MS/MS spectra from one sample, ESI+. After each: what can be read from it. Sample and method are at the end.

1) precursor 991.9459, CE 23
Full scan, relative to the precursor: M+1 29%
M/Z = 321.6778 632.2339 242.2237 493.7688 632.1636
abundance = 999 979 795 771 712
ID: Tentative composition C63H124NO6+. What was isolated is the M+1 isotope of that ion. Observed at 785 s.

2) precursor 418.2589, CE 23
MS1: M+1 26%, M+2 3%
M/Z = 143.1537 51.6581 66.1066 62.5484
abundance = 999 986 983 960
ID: Tentative composition C24H36NO5+. A better scan would help confirm this. Much of the strong signal is not assigned to this ion. Observed at 782 s.

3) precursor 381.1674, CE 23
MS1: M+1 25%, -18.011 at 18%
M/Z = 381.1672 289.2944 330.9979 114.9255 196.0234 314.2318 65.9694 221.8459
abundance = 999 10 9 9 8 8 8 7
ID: Tentative composition C21H26NaO5+. Another ion of the same compound would help confirm this. Observed at 784 s.

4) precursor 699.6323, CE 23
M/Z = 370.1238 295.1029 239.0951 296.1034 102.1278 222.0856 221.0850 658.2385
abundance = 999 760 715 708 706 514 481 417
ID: Composition C42H84NO6+; not identified further. What was isolated is the M+1 isotope of that ion. The spectrum may be mixed. Observed at 778 s.

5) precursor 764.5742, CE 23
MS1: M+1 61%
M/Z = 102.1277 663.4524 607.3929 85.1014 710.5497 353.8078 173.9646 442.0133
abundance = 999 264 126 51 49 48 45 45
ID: Unassigned. Observed at 775 s.

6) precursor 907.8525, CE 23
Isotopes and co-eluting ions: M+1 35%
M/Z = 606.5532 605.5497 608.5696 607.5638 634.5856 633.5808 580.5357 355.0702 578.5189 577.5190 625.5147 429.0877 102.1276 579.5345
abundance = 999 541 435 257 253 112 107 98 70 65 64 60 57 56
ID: Composition C57H112NO6+; not identified further. What was isolated is the M+1 isotope of that ion. Observed at 784 s.

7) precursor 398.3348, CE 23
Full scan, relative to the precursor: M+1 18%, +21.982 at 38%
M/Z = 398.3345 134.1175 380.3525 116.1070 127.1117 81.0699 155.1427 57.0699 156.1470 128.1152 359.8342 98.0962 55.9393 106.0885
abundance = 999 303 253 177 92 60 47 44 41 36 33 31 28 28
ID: Composition C24H45O4+; not identified further. What was isolated is the M+1 isotope of that ion. Observed at 774 s.

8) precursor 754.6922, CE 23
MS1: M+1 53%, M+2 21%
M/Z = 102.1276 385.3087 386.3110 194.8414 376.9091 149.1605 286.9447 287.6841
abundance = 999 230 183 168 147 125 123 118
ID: Tentative composition C46H92NO6+. Observed at 785 s.

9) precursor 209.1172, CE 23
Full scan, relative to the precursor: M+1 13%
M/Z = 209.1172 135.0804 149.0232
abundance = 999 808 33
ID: C12H17O3+; most likely C12H16O3 as [M+H]+. No structure assigned. Confidence 0.77. Observed at 786 s.
Annotated peaks: 209.1172 = C12H17O3+ precursor; 135.0804 = C9H11O+ (loss of C3H6O2)

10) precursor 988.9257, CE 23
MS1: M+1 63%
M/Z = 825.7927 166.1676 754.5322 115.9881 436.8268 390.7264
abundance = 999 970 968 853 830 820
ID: Tentative composition C63H122NO6+. Much of the strong signal is not assigned to this ion. Observed at 775 s.

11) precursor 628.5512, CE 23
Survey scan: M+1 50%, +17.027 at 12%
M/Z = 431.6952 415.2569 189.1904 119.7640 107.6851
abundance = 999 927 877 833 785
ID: Tentative composition C37H74NO6+. A better scan would help confirm this. Much of the strong signal is not assigned to this ion. Observed at 784 s.

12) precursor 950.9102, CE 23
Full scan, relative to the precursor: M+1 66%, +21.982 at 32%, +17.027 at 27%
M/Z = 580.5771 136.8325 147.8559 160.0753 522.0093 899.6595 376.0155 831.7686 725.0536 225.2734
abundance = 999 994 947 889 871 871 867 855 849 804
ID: Tentative composition C60H120NO6+. Much of the strong signal is not assigned to this ion. Observed at 781 s.

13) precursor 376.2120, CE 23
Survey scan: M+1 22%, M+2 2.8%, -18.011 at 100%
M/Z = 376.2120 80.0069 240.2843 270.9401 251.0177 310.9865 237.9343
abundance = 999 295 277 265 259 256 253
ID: Tentative composition C21H30NO5+. A better scan would help confirm this. Much of the strong signal is not assigned to this ion. Observed at 779 s.

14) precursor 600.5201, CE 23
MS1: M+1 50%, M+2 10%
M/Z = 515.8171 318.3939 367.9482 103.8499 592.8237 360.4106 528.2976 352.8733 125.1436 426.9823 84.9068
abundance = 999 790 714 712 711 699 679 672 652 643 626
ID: Reads as inorganic or metal-containing ion. Confidence 0.65. Observed at 774 s.

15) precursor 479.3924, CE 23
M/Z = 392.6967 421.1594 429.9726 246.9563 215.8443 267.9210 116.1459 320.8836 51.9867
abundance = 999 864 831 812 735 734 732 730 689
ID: Tentative composition C29H52NO4+. What was isolated is the M+1 isotope of that ion. Observed at 783 s.

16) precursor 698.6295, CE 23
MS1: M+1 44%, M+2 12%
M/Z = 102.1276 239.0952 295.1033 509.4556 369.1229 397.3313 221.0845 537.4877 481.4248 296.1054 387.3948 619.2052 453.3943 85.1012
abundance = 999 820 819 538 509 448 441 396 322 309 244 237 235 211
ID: Composition C42H84NO6+; not identified further. Observed at 781 s.

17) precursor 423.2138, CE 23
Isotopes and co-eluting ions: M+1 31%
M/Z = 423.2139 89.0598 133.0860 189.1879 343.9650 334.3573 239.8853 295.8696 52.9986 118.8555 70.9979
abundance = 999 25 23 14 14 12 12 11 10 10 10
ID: Tentative composition C24H32NaO5+. Another ion of the same compound would help confirm this. Observed at 777 s.

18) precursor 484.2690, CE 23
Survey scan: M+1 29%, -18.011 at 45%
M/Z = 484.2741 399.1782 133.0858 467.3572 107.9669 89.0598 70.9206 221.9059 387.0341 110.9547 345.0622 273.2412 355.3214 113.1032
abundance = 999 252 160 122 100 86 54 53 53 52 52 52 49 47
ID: No confident match or formula. Observed at 784 s.

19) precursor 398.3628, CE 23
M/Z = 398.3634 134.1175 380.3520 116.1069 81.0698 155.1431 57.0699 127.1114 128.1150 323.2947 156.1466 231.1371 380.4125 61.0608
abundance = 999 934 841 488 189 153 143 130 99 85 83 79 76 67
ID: Tentatively the lipid FA 18:1 amide of diisopropanolamine (C24H47NO3, [M+H]+). Confidence 0.59. The spectrum may be mixed. Observed at 781 s.
Annotated peaks: 398.3634 = C24H48NO3+ precursor; 380.3520 = C24H46NO2+ (loss of H2O); 323.2947 = C21H39O2+ (loss of C3H9NO); 155.1431 = C10H19O+; 134.1175 = C6H16NO2+; 127.1114 = C8H15O+; 116.1069 = C6H14NO+; 81.0698 = C6H9+; 57.0699 = C4H9+

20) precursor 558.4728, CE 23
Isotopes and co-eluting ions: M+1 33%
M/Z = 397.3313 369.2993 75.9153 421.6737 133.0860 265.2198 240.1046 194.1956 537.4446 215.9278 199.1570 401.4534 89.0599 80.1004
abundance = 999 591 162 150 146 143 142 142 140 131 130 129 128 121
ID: C32H64NO6+; most likely C32H60O6 as [M+NH4]+. No structure assigned. A better scan would help confirm this. Confidence 0.93. Observed at 777 s.
Annotated peaks: 397.3313 = C24H45O4+ (loss of C8H19NO2); 369.2993 = C22H41O4+ (loss of C10H23NO2)
Ranked candidates for C32H60O6 [M+NH4]+: 2,2-bis(octanoyloxymethyl)butyl decanoate, CCCCCCCCCC(=O)OCC(CC)(COC(=O)CCCCCCC)COC(=O)CCCCCCC (0.07); none of these (0.93)

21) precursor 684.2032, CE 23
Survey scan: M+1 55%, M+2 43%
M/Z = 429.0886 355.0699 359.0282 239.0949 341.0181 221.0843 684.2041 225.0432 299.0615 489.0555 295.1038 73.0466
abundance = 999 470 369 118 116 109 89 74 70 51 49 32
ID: Reads as siloxane background ion. Confidence 0.95. Observed at 777 s.

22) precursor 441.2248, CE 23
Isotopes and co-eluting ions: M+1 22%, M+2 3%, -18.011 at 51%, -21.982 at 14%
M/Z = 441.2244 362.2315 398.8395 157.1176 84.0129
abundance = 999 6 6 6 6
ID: Tentative composition C24H34NaO6+. Another ion of the same compound would help confirm this. Observed at 775 s.

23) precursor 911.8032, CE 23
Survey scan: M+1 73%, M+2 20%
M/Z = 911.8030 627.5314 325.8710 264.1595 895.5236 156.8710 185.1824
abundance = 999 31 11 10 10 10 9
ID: Composition C57H108NaO6+; not identified further. A better scan would help confirm this. Observed at 786 s.

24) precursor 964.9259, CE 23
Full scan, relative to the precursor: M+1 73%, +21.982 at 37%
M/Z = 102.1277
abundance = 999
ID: Tentative composition C61H122NO6+. Class: Glycerolipids. A better scan would help confirm this. Confidence 0.78. Observed at 779 s.

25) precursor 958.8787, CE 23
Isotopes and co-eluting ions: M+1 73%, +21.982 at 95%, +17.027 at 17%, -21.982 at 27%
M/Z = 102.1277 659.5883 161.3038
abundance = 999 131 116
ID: Tentative composition C61H116NO6+. A better scan would help confirm this. Confidence 0.79. Observed at 776 s.

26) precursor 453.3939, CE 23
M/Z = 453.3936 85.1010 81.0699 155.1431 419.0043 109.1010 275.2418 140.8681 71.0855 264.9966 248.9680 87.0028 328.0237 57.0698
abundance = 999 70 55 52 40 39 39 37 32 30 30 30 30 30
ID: Tentative composition C28H53O4+. Confidence 0.84. The spectrum may be mixed. Observed at 782 s.
Annotated peaks: 453.3936 = C28H53O4+ precursor; 155.1431 = C10H19O+; 109.1010 = C8H13+; 85.1010 = C6H13+; 81.0699 = C6H9+; 71.0855 = C5H11+; 57.0698 = C4H9+
Ranked candidates for C28H52O4 [M+H]+: [2-(decanoyloxymethyl)cyclohexyl]methyl decanoate, CCCCCCCCCC(=O)OCC1CCCCC1COC(=O)CCCCCCCCC (0.07); 2,3-didodecylbut-2-enedioic acid, CCCCCCCCCCCCC(C(=O)O)=C(CCCCCCCCCCCC)C(=O)O (0.04); none of these (0.89)

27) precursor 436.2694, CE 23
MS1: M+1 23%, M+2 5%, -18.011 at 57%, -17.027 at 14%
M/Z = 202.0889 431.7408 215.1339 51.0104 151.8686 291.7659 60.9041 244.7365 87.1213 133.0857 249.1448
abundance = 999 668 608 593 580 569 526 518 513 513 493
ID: Tentative composition C24H38NO6+. A better scan would help confirm this. Much of the strong signal is not assigned to this ion. Observed at 783 s.

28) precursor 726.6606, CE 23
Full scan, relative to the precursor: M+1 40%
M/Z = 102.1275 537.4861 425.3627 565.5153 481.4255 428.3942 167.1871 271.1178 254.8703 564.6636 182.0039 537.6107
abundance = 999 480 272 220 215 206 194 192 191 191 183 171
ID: Tentative composition C44H88NO6+. Class: Glycerolipids. Confidence 0.89. Observed at 780 s.
Annotated peaks: 537.4861 = C34H65O4+ (loss of C10H23NO2); 481.4255 = C30H57O4+; 425.3627 = C26H49O4+

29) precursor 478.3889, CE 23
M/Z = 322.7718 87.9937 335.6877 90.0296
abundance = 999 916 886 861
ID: Tentative composition C29H52NO4+. A better scan would help confirm this. Much of the strong signal is not assigned to this ion. The spectrum may be mixed. Observed at 777 s.

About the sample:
Organism: Homo sapiens
Mass spectrometer: Thermo Orbitrap Exploris 240
Preparation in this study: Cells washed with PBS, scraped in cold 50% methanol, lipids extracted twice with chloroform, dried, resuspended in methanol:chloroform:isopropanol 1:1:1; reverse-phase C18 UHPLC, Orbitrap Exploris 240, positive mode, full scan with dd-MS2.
Sample: strain: HFF-hTERT fibroblasts; treatment: mock infection; material: cultured fibroblast cells; time: 72 hours post infection; sample source: Primary human fibroblast cells (HFF)
Dataset: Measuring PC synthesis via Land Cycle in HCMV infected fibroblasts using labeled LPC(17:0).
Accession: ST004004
